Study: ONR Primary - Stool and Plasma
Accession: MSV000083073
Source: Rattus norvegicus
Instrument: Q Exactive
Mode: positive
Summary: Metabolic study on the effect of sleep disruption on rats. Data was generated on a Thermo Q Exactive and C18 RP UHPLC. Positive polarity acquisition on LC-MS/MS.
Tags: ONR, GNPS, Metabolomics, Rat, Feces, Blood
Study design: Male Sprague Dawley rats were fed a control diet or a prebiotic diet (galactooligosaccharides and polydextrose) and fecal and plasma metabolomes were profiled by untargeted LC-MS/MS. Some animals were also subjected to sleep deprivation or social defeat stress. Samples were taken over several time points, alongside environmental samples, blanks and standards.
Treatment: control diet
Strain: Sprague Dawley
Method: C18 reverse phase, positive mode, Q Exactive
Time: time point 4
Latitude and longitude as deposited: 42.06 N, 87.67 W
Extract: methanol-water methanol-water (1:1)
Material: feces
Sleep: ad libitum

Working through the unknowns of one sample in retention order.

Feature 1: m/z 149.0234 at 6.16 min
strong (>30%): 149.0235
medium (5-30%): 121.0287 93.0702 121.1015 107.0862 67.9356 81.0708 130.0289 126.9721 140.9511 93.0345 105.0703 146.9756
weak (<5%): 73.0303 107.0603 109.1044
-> Best ion formula, uncertain: C8H5O3+.

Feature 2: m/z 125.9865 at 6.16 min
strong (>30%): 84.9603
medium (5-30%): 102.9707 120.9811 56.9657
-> Reads as calcium adduct ion (CaC3H4NO2+). Estimated probability 0.65.

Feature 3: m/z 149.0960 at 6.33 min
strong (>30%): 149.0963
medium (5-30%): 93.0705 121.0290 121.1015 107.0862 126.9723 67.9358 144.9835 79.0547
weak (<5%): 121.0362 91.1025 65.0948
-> Composition C10H13O+; not identified further. This scan alone may not settle the call.

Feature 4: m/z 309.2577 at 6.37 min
strong (>30%): 309.2578 [C23H33+ precursor] 145.1012 [C11H13+ (loss of C12H20)]
medium (5-30%): 149.1326 [C11H17+ (loss of C12H16)] 167.0896 201.1652 [C15H21+ (loss of C8H12)] 213.1638 [C16H21+ (loss of C7H12)] 133.1022 [C10H13+ (loss of C13H20)] 147.1171 [C11H15+ (loss of C12H18)] 181.1788 90.9081 109.1022 [C8H13+] 134.1445
-> Best ion formula, uncertain: C23H33+. This ion alone may not settle the call. Estimated probability 0.83.

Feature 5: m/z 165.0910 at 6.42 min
strong (>30%): 165.0911 [C10H13O2+ precursor]
medium (5-30%): 137.0962 [C9H13O+ (loss of CO)] 109.1016 [C8H13+ (loss of C2O2)] 124.0873 115.9645 119.0855 [C9H11+ (loss of CH2O2)] 67.0550 [C5H7+ (loss of C5H6O2)] 107.0608
weak (<5%): 81.0705 [C6H9+ (loss of C4H4O2)] 83.0608 148.0868 100.0247 133.9749 122.0730 [C8H10O+•] 142.9673 147.0443 138.1002
-> Tentatively Duroquinone, CC1=C(C)C(=O)C(C)=C(C)C1=O (C10H12O2, [M+H]+). This scan alone may not settle the call. Estimated probability 0.57.
Structure candidates for C10H12O2 [M+H]+, most likely first: Duroquinone, CC1=C(C)C(=O)C(C)=C(C)C1=O: 0.57; other: 0.43

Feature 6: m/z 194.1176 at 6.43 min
strong (>30%): 194.1177 [C11H16NO2+ precursor] 135.0442 [C8H7O2+ (loss of C3H9N)]
medium (5-30%): 58.0660 [C3H8N+ (loss of C8H8O2)]
weak (<5%): 107.0493 [C7H7O+ (loss of C4H9NO)]
-> Tentatively (4-carboxyphenyl)methyl-trimethylazanium, C[N+](C)(C)Cc1ccc(C(=O)O)cc1 (C11H16NO2, [M]+). Estimated probability 0.58.
Structure candidates for C11H16NO2 [M]+, most likely first: (4-carboxyphenyl)methyl-trimethylazanium, C[N+](C)(C)Cc1ccc(C(=O)O)cc1: 0.58; (3-carboxyphenyl)methyl-trimethylazanium, C[N+](C)(C)Cc1cccc(C(=O)O)c1: 0.06; other: 0.36

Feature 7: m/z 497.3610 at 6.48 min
strong (>30%): 497.3625 [C30H50NaO4+ precursor]
medium (5-30%): 345.2414 [C20H34NaO3+ (loss of C10H16O)] 433.3403 329.2461 [C20H34NaO2+ (loss of C10H16O2)] 463.1817
weak (<5%): 266.0389 141.0896 [C6H14NaO2+]
-> Best ion formula, uncertain: C30H50NaO4+. This scan alone may not settle the call. Estimated probability 0.86.
Structure candidates for C30H50O4 [M+Na]+, most likely first: Bryodulcosigenin, CC(CCC(O)C(C)(C)O)C1CCC2(C)C3CC=C4C(CCC(O)C4(C)C)C3(C)C(=O)CC12C: 0.18; other: 0.82

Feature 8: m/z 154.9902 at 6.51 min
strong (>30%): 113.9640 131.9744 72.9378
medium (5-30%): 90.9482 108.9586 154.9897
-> Likely inorganic or metal-containing ion. Estimated probability 0.80.

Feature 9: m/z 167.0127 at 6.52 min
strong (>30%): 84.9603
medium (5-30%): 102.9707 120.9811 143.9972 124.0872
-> Likely inorganic or metal-containing ion. Estimated probability 0.80.

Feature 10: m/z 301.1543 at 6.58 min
strong (>30%): 301.1546 [C17H21N2O3+ precursor]
medium (5-30%): 273.1606 [C16H21N2O2+ (loss of CO)] 259.1458
weak (<5%): 63.9741
-> Ion C17H21N2O3+, likely [M+H]+ of C17H20N2O3; structure open. Estimated probability 0.82.
Structure candidates for C17H20N2O3 [M+H]+, most likely first: Cc1noc(C)c1-c1ccc2c(c1)OC(CC(C)C)C(=O)N2: 0.22; CCC(C)C1Oc2cc(-c3c(C)noc3C)ccc2NC1=O: 0.05; CCCCC1Oc2cc(-c3c(C)noc3C)ccc2NC1=O: 0.04; Cc1noc(C)c1-c1ccc2c(c1)OC(C(C)(C)C)C(=O)N2: 0.04; other: 0.65

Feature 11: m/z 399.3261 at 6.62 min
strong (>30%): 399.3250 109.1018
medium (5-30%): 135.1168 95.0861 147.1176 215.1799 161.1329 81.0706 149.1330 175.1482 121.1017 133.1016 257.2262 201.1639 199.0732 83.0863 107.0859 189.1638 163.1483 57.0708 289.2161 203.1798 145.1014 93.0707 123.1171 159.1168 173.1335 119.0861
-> By mass alone: 163.1483 C12H19+, 161.1329 C12H17+, 159.1168 C12H15+, 149.1330 C11H17+, 147.1176 C11H15+, 145.1014 C11H13+, 135.1168 C10H15+, 133.1016 C10H13+, 123.1171 C9H15+, 121.1017 C9H13+, 119.0861 C9H11+, 109.1018 C8H13+, 107.0859 C8H11+, 95.0861 C7H11+.

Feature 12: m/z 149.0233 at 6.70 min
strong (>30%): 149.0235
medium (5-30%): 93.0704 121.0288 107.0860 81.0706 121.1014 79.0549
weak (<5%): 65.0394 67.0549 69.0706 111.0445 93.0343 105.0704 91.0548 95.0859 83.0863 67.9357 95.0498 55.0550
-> Composition C8H5O3+; not identified further.

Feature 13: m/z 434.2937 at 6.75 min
strong (>30%): 179.0376 [C6H11O4S+] 196.0640 [C6H14NO4S+] 120.0118 [C3H6NO2S+] 122.0273 [C3H8NO2S+] 358.2427 [C19H36NO3S+ (loss of C3H8O2)]
medium (5-30%): 326.2687 [C19H36NO3+ (loss of C3H8O2S)] 178.0539 [C6H12NO3S+] 160.0430 [C6H10NO2S+] 89.0062 [C3H5OS+] 132.0482 [C5H10NOS+] 107.0165 [C3H7O2S+] 76.0223 [C2H6NS+] 133.0323 [C5H9O2S+] 71.0864 [C5H11+] 313.2745 [C19H37O3+ (loss of C3H7NO2S)] 161.0268 [C6H9O3S+] 95.0861 [C7H11+] 256.2638 [C16H34NO+ (loss of C6H10O4S)] 57.0707 [C4H9+] 75.0450 [C3H7O2+] 88.0401 [C3H6NO2+] 74.0068 [C2H4NS+] 115.0222 [C5H7OS+] 150.0589 [C5H12NO2S+]
weak (<5%): 114.0379 [C5H8NS+] 81.0711 197.0658 83.0860 [C6H11+]
-> [M+H]+ of C22H43NO5S; a weak lead is CCCCCCCCCCCCCCCC(=O)NC(CSCC(O)CO)C(=O)O or something close to it. Estimated probability 0.51.
Structure candidates for C22H43NO5S [M+H]+, most likely first: CCCCCCCCCCCCCCCC(=O)NC(CSCC(O)CO)C(=O)O: 0.51; CCCCCCCCCCCCCCCC(=O)NC(CSC(CO)CO)C(=O)O: 0.09; other: 0.40

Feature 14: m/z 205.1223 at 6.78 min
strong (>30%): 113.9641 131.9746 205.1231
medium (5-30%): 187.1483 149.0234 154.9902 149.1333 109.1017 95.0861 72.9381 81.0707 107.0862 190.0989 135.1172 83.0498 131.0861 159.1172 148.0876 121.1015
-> Likely inorganic or metal-containing ion. Estimated probability 0.80.

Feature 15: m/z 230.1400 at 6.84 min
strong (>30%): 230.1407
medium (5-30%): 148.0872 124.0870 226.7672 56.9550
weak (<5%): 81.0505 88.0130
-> Best ion formula, uncertain: C12H16N5+. This scan alone may not settle the call.

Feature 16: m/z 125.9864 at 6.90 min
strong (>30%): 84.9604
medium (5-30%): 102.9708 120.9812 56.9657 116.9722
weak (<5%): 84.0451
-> Reads as calcium adduct ion (CaC3H4NO2+). Estimated probability 0.65.

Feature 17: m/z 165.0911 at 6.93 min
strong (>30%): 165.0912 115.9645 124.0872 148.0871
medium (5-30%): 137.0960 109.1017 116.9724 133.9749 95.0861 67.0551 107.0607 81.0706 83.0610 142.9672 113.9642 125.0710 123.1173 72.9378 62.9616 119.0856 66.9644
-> Ion C10H13O2+, likely [M+H]+ of C10H12O2; structure open.

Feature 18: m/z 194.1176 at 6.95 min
strong (>30%): 194.1177 [C11H16NO2+ precursor] 135.0443 [C8H7O2+ (loss of C3H9N)]
medium (5-30%): 58.0660 [C3H8N+ (loss of C8H8O2)]
weak (<5%): 136.0474 81.0705 [C6H9+ (loss of C5H7NO2)] 107.0496 [C7H7O+ (loss of C4H9NO)]
-> Tentatively (4-carboxyphenyl)methyl-trimethylazanium, C[N+](C)(C)Cc1ccc(C(=O)O)cc1 (C11H16NO2, [M]+). Estimated probability 0.57.
Structure candidates for C11H16NO2 [M]+, most likely first: (4-carboxyphenyl)methyl-trimethylazanium, C[N+](C)(C)Cc1ccc(C(=O)O)cc1: 0.57; (3-carboxyphenyl)methyl-trimethylazanium, C[N+](C)(C)Cc1cccc(C(=O)O)c1: 0.06; other: 0.37

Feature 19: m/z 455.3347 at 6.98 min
strong (>30%): 455.3361 [C24H48NaO6+ precursor] 115.0370 [C3H8NaO3+]
weak (<5%): 363.2901 [C23H39O3+ (loss of CH9NaO3)] 283.0693 365.7054 242.2348 98.0913
-> Best ion formula, uncertain: C24H48NaO6+. Estimated probability 0.81.
